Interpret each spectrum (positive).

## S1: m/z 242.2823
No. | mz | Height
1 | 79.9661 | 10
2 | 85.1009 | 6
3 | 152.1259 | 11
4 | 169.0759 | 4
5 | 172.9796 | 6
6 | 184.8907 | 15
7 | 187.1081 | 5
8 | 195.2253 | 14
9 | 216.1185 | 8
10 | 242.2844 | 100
Ion formula probably C16H36N+. A better scan would help confirm this. Retention time: 485 s.

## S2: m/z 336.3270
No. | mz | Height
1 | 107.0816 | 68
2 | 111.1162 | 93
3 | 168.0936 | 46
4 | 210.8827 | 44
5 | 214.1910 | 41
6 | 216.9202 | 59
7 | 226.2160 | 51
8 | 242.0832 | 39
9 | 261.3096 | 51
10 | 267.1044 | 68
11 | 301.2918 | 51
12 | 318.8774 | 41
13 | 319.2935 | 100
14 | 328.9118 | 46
The ion is C22H42NO+. A better scan would help confirm this. Much of the strong signal is not assigned to this ion. Retention time: 470 s.

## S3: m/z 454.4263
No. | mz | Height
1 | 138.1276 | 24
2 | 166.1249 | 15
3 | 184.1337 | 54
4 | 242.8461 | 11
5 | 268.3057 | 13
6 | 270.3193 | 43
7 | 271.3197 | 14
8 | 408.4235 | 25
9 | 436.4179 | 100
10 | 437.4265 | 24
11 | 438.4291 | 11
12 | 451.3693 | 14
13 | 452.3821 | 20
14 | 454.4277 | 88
Ion formula probably C28H56NO3+. A better scan would help confirm this. Retention time: 494 s.
Peak formulas, by exact mass: 138.1276: C9H16N+; 184.1337: C10H18NO2+; 408.4235: C27H54NO+; 436.4179: C28H54NO2+; 454.4277: C28H56NO3+ (precursor)

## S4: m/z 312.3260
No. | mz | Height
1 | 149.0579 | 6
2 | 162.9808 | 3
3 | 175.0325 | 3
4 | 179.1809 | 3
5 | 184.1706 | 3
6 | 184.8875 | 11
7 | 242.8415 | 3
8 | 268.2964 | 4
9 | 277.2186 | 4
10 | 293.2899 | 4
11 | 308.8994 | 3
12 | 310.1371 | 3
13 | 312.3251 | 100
Ion formula probably C20H42NO+. A better scan would help confirm this. Retention time: 489 s.

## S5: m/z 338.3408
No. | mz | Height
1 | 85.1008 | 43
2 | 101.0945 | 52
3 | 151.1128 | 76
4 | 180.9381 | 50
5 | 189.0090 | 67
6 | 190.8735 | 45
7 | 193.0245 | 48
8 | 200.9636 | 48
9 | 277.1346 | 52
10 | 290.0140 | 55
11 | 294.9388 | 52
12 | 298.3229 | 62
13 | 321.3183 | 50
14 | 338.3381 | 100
The ion is C22H44NO+. A better scan would help confirm this. Retention time: 456 s.

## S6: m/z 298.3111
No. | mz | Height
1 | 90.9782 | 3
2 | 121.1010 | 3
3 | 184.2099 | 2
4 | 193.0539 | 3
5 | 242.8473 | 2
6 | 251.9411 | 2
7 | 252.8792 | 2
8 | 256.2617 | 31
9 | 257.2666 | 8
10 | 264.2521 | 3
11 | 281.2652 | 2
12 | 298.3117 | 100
Ion C19H40NO+, likely [M+H]+ of C19H39NO; structure open. Retention time: 468 s.
Ranked candidates for C19H39NO [M+H]+: Hexadecanoic acid propylamide, CCCCCCCCCCCCCCCC(=O)NCCC (17%); Palmitoylisopropylamide, CCCCCCCCCCCCCCCC(=O)NC(C)C (7%); none of these (76%)
Peak formulas, by exact mass: 121.1010: C9H13+; 256.2617: C16H34NO+; 298.3117: C19H40NO+ (precursor)

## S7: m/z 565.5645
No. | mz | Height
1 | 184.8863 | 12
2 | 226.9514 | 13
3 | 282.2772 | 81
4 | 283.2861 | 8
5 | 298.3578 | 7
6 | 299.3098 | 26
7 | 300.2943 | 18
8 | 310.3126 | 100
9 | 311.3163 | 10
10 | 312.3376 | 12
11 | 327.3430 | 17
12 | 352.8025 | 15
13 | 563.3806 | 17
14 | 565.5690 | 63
Ion formula probably C36H73N2O2+. Retention time: 527 s.
Ranked candidates for C36H72N2O2 [M+H]+: N-[2-(hexadecanoylamino)ethyl]octadecanamide, CCCCCCCCCCCCCCCCCC(=O)NCCNC(=O)CCCCCCCCCCCCCCC (22%); N-[4-(hexadecanoylamino)butyl]hexadecanamide, CCCCCCCCCCCCCCCC(=O)NCCCCNC(=O)CCCCCCCCCCCCCCC (8%); none of these (70%)
Peak formulas, by exact mass: 282.2772: C18H36NO+; 310.3126: C20H40NO+; 565.5690: C36H73N2O2+ (precursor)

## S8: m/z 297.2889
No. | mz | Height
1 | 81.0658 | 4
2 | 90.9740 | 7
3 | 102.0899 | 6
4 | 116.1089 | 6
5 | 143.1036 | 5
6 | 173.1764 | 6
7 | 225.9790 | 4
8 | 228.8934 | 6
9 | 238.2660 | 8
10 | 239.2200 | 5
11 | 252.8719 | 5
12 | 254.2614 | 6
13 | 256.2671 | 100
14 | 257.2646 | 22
Ion formula probably C18H37N2O+. A better scan would help confirm this. Much of the strong signal is not assigned to this ion. Retention time: 467 s.

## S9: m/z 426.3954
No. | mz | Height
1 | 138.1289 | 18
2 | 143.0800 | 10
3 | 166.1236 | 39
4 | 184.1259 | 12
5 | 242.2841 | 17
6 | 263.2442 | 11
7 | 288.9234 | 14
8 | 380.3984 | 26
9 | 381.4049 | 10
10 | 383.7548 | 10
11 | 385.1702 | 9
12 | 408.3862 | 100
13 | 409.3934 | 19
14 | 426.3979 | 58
Ion formula probably C26H52NO3+. Retention time: 463 s.
Peak formulas, by exact mass: 138.1289: C9H16N+; 166.1236: C10H16NO+; 242.2841: C16H36N+; 408.3862: C26H50NO2+; 426.3979: C26H52NO3+ (precursor)

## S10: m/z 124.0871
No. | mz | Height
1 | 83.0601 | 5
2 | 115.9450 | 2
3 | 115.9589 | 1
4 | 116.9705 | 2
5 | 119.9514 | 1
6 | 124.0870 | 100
The ion is C6H10N3+. Retention time: 508 s.

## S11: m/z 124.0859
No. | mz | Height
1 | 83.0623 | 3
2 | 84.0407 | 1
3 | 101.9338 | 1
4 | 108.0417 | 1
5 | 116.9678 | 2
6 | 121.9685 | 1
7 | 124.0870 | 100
Ion formula probably C6H10N3+. A better scan would help confirm this. Retention time: 535 s.

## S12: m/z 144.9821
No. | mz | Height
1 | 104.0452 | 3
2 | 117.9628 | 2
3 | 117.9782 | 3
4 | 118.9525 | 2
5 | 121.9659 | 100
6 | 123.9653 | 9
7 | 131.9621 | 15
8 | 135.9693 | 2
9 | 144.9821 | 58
Likely inorganic or metal-containing ion. Retention time: 523 s.

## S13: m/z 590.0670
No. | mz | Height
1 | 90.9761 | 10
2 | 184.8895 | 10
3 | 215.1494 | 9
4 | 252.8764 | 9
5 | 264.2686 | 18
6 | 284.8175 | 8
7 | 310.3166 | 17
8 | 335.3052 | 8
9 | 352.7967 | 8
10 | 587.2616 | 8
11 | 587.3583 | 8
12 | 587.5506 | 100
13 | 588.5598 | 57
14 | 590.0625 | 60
Likely inorganic or metal-containing ion. A better scan would help confirm this. Retention time: 526 s.

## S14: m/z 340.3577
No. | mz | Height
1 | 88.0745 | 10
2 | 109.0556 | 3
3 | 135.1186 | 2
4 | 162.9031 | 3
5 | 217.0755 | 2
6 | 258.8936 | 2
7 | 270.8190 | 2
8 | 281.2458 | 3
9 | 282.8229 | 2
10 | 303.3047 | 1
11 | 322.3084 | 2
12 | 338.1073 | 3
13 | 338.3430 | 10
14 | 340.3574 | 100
Ion formula probably C22H46NO+. Retention time: 507 s.

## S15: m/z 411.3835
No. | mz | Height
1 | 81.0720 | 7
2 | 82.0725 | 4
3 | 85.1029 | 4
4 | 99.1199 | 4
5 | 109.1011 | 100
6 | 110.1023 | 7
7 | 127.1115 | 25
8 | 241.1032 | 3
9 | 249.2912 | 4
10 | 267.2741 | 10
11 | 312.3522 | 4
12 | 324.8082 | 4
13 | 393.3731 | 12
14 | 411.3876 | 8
The ion is C26H51O3+. A better scan would help confirm this. Retention time: 494 s.
Ranked candidates for C26H50O3 [M+H]+: 4-(oxolan-2-yl)butan-2-yl octadecanoate, CCCCCCCCCCCCCCCCCC(=O)OC(C)CCC1CCCO1 (10%); none of these (90%)
Peak formulas, by exact mass: 109.1011: C8H13+; 127.1115: C8H15O+; 393.3731: C26H49O2+; 411.3876: C26H51O3+ (precursor)

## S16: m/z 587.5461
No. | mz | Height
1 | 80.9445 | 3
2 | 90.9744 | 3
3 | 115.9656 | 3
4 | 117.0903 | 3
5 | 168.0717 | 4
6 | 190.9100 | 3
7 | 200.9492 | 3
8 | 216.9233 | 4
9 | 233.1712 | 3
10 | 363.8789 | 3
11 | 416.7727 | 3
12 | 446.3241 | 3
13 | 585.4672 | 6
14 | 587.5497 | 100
Ion formula probably C36H72N2NaO2+. This ion alone may not settle the call. Retention time: 527 s.

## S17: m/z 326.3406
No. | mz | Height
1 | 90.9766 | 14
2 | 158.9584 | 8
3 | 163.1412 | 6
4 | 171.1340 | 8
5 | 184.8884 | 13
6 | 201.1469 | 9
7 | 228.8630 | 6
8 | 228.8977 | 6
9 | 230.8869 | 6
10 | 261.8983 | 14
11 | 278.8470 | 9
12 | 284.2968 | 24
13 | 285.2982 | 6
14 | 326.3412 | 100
Ion formula probably C21H44NO+. A better scan would help confirm this. Retention time: 499 s.

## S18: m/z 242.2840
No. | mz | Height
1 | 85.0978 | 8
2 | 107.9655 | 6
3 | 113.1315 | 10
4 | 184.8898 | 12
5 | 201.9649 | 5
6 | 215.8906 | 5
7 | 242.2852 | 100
The ion is C16H36N+. Retention time: 512 s.

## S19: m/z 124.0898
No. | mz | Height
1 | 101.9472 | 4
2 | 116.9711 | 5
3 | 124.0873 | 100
Ion formula probably C6H10N3+. Retention time: 466 s.

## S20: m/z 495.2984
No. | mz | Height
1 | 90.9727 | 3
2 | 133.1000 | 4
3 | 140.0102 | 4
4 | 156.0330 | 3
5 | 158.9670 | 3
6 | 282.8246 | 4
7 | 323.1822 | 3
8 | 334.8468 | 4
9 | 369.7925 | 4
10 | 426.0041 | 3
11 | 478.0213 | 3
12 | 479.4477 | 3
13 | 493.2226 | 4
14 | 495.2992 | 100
The ion is C29H45NaO3P+. This ion alone may not settle the call. Retention time: 492 s.

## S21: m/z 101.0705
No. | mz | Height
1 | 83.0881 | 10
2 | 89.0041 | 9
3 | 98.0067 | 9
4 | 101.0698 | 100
Ion formula probably C4H9N2O+. A better scan would help confirm this. Retention time: 509 s.

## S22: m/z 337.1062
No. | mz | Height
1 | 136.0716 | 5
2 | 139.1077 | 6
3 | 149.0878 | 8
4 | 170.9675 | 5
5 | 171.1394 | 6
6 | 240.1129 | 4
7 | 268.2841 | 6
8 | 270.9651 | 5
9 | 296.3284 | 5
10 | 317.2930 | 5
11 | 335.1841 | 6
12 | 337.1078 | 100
Ion formula probably C18H18NaO5+. A better scan would help confirm this. Retention time: 543 s.

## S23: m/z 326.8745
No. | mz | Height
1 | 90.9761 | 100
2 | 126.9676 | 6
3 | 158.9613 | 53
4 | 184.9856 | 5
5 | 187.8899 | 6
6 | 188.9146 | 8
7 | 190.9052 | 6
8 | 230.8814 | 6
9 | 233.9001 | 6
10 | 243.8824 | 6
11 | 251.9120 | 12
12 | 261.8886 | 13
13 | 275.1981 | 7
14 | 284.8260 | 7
Likely inorganic or metal-containing ion. A better scan would help confirm this. Retention time: 539 s.

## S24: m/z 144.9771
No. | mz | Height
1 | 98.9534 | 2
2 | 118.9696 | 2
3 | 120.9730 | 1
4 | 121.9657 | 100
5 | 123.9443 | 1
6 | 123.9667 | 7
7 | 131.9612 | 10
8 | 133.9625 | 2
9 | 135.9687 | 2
Likely inorganic or metal-containing ion. Retention time: 541 s.

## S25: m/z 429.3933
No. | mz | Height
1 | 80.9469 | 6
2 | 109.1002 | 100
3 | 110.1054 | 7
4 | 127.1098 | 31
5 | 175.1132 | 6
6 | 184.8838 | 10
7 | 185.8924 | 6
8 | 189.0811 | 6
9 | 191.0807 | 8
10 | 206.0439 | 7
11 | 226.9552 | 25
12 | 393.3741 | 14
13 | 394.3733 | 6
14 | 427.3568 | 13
Ion formula probably C26H53O4+. Retention time: 495 s.
Peak formulas, by exact mass: 109.1002: C8H13+; 393.3741: C26H49O2+

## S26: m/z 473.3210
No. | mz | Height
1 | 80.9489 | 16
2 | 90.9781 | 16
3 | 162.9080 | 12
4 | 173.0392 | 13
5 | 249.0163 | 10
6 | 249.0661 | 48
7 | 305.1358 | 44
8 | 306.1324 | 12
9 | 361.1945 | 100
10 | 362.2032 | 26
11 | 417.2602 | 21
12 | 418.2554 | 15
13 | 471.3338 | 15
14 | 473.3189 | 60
Ion formula probably C29H46O3P+. A better scan would help confirm this. Retention time: 492 s.
Ranked candidates for C29H45O3P [M+H]+: bis(2,4-ditert-butylphenyl) methyl phosphite, COP(Oc1ccc(C(C)(C)C)cc1C(C)(C)C)Oc1ccc(C(C)(C)C)cc1C(C)(C)C (15%); CC(C)(C)c1ccc(OP(C)(=O)Oc2ccc(C(C)(C)C)cc2C(C)(C)C)c(C(C)(C)C)c1 (13%); none of these (72%)
Peak formulas, by exact mass: 249.0661: C13H14O3P+; 361.1945: C21H30O3P+; 473.3189: C29H46O3P+ (precursor)

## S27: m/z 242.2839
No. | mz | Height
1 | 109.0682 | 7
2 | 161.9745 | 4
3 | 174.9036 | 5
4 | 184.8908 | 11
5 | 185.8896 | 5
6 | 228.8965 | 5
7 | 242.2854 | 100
Ion formula probably C16H36N+. Retention time: 537 s.

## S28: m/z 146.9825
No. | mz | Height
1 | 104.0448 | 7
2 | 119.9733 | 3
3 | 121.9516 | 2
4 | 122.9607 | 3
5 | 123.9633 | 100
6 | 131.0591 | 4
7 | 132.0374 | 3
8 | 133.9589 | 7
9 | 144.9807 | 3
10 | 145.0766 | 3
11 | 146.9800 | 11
Likely inorganic or metal-containing ion. Retention time: 520 s.

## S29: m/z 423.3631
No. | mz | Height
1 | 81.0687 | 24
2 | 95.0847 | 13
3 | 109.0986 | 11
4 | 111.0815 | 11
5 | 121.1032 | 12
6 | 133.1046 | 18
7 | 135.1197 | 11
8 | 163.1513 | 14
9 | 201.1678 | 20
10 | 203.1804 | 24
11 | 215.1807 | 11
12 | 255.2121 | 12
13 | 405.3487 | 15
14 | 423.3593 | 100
The ion is C30H47O+. Retention time: 486 s.

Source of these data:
Source: Homo sapiens
Instrument: impact
Preparation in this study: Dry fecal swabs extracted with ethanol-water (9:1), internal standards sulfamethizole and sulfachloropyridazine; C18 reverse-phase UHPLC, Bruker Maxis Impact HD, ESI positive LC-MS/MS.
Extract: ethanol-water (9:1)
Time: day 0
Clinical group: healthy
Method: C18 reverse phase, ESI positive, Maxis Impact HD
Material: feces
Study: Malawi Legume Study
MassIVE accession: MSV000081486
